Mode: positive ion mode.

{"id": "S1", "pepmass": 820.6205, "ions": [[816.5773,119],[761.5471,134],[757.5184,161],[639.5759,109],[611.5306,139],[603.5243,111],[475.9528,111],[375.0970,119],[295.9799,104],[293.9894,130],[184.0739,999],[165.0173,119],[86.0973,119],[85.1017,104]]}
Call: Probably PC O-40:6, C48H86NO7P, as [M+H]+. Estimated probability 0.74. tR 496 s.
Peak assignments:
m/z 85.1017 C6H13+
m/z 86.0973 C5H12N+
m/z 165.0173 C8H5O4+
m/z 761.5471 C45H78O7P+

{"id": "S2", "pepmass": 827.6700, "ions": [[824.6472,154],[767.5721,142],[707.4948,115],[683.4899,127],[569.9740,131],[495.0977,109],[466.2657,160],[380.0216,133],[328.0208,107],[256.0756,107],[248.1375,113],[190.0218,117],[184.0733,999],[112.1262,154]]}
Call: Best ion formula, uncertain: C48H93NO7P+. The selected precursor is its M+1 isotope peak. tR 498 s.

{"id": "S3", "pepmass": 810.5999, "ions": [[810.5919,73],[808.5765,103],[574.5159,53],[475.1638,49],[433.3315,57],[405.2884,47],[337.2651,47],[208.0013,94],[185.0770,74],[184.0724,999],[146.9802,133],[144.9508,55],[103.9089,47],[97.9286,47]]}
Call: Probably PC 38:4, C46H84NO8P, as [M+H]+. Estimated probability 0.80. tR 509 s.
Peak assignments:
m/z 208.0013 C5H7NO6P+
m/z 433.3315 C27H45O4+
m/z 810.5919 C46H85NO8P+ (precursor)

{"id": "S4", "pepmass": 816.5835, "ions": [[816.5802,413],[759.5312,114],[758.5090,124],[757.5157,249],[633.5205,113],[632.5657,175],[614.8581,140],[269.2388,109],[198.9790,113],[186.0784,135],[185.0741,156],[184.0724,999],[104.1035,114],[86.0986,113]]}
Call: Formula: undetermined. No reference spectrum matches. tR 510 s.

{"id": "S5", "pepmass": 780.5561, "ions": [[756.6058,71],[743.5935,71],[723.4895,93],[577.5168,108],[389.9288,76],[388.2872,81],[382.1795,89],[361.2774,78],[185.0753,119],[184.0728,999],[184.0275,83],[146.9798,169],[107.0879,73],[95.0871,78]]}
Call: Probably PC 36:5, C44H78NO8P, as [M+H]+. Estimated probability 0.86. tR 517 s.
Peak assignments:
m/z 388.2872 C24H38NO3+
m/z 577.5168 C37H69O4+

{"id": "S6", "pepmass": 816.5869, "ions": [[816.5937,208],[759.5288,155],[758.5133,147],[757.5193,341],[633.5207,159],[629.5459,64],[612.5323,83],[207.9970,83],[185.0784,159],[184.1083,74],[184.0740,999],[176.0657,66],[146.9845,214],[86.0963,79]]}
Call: A weak lead: PC O-40:8, C48H82NO7P, [M+H]+. Estimated probability 0.57. tR 535 s.
Peak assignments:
m/z 86.0963 C5H12N+
m/z 146.9845 C4H4O4P+
m/z 184.1083 C6H19NO3P+
m/z 757.5193 C45H74O7P+
m/z 758.5133 C44H73NO7P+
m/z 759.5288 C45H76O7P+
m/z 816.5937 C48H83NO7P+ (precursor)

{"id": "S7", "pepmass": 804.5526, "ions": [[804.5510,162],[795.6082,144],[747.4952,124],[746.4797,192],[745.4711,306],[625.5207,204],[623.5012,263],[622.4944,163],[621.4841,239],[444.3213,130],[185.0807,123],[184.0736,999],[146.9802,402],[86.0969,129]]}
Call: Ion C46H79NO8P+, likely [M+H]+ of C46H78NO8P; structure open. Class: Glycerophospholipids. Estimated probability 0.78. tR 541 s.
Peak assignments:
m/z 86.0969 C5H12N+
m/z 185.0807 C9H13O4+
m/z 444.3213 C24H47NO4P+
m/z 746.4797 C42H69NO8P+
m/z 747.4952 C43H72O8P+
m/z 804.5510 C46H79NO8P+ (precursor)

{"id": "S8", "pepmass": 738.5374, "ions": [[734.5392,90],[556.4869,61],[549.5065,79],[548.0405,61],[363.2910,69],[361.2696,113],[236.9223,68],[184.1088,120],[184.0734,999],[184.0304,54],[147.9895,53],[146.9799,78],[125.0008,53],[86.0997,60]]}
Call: Best ion formula, uncertain: C42H77NO7P+. A better scan would help confirm this. Estimated probability 0.62. tR 541 s.
Peak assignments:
m/z 125.0008 C2H6O4P+
m/z 184.1088 C6H19NO3P+
m/z 363.2910 C23H39O3+
m/z 549.5065 C39H65O+

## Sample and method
Mass spectrometer: maXis
Study design: Cross-sectional and some longitudinal sputum samples from adult patients were profiled by untargeted LC-MS/MS to relate sputum metabolome to disease severity and microbiome. Samples were extracted with ethyl acetate/methanol and with ethanol.
Method: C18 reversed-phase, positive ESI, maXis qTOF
Run type: pooled QC
Dataset: Cross Sectional CF Sputum Samples
Tags: cystic fibrosis, sputum
Repository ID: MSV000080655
